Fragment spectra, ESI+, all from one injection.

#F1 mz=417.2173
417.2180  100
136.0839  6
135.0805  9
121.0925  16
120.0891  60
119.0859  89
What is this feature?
Ranked ion formulas (unconfirmed): C26H29N2O3+ (81% of fragment height). The first would be C26H28N2O3 as [M+H]+. If C26H29N2O3+: peaks explained: 135.0805 C9H11O+, 119.0859 C9H11+. Elutes at 40 s.

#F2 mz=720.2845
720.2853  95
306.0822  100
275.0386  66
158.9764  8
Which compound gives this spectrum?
Ranked ion formulas (unconfirmed): C35H46NO15+ (100% of fragment height). Elutes at 46 s.

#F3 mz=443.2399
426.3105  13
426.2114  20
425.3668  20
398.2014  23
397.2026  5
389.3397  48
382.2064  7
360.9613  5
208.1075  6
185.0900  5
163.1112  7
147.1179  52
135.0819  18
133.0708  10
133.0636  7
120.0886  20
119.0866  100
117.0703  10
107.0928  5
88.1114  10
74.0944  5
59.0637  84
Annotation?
Low-mass fragments fit 147.1179 C11H15+, 119.0866 C9H11+, 117.0703 C9H9+, 88.1114 C5H14N+. Elutes at 50 s.

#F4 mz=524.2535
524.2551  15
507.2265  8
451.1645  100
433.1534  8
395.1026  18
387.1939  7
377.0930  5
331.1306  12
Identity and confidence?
No confident match or formula. Elutes at 51 s.

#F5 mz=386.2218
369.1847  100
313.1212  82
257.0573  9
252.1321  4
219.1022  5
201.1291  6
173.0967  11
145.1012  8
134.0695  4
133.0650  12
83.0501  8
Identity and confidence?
Low-mass fragments fit 145.1012 C11H13+, 83.0501 C5H7O+. Elutes at 52 s.

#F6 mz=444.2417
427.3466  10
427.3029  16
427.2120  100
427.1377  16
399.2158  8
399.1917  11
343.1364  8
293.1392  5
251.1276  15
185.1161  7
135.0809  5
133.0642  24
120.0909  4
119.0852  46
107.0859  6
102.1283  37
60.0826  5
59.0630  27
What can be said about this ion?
Low-mass fragments fit 135.0809 C9H11O+, 119.0852 C9H11+, 107.0859 C8H11+, 102.1283 C6H16N+. Elutes at 55 s.

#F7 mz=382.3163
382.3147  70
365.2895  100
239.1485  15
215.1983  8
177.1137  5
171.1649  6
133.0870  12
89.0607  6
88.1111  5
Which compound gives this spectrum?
Neutral losses: NH3 to 365.2895. Low-mass fragments fit 89.0607 C4H9O2+. Elutes at 58 s.

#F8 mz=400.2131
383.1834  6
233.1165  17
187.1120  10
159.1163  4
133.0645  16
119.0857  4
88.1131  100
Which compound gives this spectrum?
Best ion formula, uncertain: C23H30NO5+. (p = 0.72). Elutes at 61 s.
Peaks: m/z 383.1834 C23H27O5+; m/z 233.1165 C14H17O3+; m/z 187.1120 C13H15O+; m/z 159.1163 C12H15+; m/z 133.0645 C9H9O+; m/z 119.0857 C9H11+

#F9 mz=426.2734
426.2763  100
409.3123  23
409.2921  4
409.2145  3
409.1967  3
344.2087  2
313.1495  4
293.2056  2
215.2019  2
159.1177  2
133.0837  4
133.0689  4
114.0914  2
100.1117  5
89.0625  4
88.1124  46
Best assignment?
Low-mass fragments fit 100.1117 C6H14N+, 88.1124 C5H14N+. Elutes at 61 s.

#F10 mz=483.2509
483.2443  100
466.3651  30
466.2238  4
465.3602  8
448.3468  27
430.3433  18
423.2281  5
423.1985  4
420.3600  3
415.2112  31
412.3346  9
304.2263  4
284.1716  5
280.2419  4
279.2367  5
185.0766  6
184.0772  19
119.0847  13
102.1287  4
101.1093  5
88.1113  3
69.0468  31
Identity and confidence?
Neutral losses: NH3 to 466.2238, C2H4O2 to 423.2281. Low-mass fragments fit 119.0847 C9H11+, 102.1287 C6H16N+, 88.1113 C5H14N+. Elutes at 63 s.

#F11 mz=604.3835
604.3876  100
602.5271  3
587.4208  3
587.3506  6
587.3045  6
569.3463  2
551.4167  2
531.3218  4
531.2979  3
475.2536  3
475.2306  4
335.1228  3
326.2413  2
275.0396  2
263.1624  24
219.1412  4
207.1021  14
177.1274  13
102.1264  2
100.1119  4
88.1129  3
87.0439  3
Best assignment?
Best ion formula, uncertain: C34H54NO8+. This spectrum alone may not be enough to confirm it. Elutes at 65 s.

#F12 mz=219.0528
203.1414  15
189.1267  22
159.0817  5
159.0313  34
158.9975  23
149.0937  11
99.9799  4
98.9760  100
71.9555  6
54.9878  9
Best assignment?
Reads as metal adduct ion. (p = 0.60). Elutes at 68 s.

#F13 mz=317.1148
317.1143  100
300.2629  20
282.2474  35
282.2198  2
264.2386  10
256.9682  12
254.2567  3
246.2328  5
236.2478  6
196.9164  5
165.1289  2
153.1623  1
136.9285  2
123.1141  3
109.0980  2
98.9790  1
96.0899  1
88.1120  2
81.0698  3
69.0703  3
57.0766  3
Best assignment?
Low-mass fragments fit 81.0698 C6H9+, 69.0703 C5H9+. Elutes at 68 s.

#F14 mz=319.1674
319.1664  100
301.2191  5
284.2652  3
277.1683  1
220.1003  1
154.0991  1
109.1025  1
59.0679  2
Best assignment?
Ion formula C20H24NaO2+; adduct and structure open. Another ion of the same compound would help confirm this. Elutes at 75 s.

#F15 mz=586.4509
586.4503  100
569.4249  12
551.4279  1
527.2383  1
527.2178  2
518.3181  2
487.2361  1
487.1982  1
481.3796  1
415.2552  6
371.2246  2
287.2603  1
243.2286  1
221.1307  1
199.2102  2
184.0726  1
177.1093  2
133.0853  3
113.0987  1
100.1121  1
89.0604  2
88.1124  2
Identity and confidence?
Likely formula C29H60O10 ([M+NH4]+, ion C29H64NO10+). This scan alone may not settle the call. (p = 0.85). Elutes at 82 s.
Peaks: m/z 586.4503 precursor; m/z 569.4249 C29H61O10+; m/z 415.2552 C18H39O10+; m/z 184.0726 C9H12O4+•; m/z 133.0853 C6H13O3+; m/z 89.0604 C4H9O2+
Structure candidates for C29H60O10 [M+NH4]+, most likely first: CCCCCCCCCCCOCCOCCOCCOCCOCCOCCOCCOCCOCCO 0.19; CCCCCCCCCC(C)OCCOCCOCCOCCOCCOCCOCCOCCOCCO (in silico) 0.04; none of these 0.77

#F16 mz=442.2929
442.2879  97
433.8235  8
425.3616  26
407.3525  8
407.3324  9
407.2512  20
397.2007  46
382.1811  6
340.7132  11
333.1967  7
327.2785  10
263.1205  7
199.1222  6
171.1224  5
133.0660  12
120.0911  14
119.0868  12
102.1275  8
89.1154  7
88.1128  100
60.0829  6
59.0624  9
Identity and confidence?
Low-mass fragments fit 102.1275 C6H16N+, 88.1128 C5H14N+. Elutes at 86 s.

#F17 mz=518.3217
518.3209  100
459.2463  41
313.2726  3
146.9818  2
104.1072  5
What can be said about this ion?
Probably LPC 16:0, C24H50NO7P, as [M+Na]+. (p = 0.79). Elutes at 102 s.
Peaks: m/z 518.3209 precursor; m/z 459.2463 C21H41NaO7P+; m/z 313.2726 C19H37O3+; m/z 146.9818 C2H5NaO4P+; m/z 104.1072 C5H14NO+

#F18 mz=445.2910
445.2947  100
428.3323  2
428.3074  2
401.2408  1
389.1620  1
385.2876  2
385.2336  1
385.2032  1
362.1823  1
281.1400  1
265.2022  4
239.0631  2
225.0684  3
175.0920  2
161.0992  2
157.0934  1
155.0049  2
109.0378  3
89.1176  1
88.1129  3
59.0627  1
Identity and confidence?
Best ion formula, uncertain: C22H46KO6+. Another ion of the same compound would help confirm this. Elutes at 106 s.

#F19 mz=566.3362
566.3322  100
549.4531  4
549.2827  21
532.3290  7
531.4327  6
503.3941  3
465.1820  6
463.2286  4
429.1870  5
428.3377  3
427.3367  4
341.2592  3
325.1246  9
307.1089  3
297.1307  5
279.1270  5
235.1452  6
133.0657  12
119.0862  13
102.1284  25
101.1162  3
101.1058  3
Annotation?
Low-mass fragments fit 119.0862 C9H11+, 102.1284 C6H16N+. Elutes at 111 s.

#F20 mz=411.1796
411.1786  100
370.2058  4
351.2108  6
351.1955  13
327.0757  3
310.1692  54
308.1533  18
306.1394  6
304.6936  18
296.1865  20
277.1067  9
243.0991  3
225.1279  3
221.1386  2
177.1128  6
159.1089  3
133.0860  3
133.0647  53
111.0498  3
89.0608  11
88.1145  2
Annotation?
Best ion formula, uncertain: C24H27O6+. Elutes at 127 s.

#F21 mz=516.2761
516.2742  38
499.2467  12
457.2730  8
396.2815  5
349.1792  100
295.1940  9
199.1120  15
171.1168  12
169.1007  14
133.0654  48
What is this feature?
Low-mass fragments fit 171.1168 C13H15+, 169.1007 C13H13+. Ranked ion formulas (unconfirmed): C32H38NO5+ (77% of fragment height); C24H42N3O7S+ (86% of fragment height). Elutes at 133 s.

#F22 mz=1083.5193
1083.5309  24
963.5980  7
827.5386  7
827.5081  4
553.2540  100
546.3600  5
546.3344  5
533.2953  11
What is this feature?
Best ion formula, uncertain: C66H76NaO12+. Another ion of the same compound would help confirm this. Some main peaks are unassigned, so the spectrum may be mixed. Elutes at 134 s.

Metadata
Sample origin: Homo sapiens
Clinical group: scleroderma, low risk of PAH
Treatment: rest
Material: plasma
Method: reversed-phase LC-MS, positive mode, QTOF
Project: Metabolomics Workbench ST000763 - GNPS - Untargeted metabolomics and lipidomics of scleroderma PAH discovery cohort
Tags: Metabolomics Workbench, ST000763, MS analysis
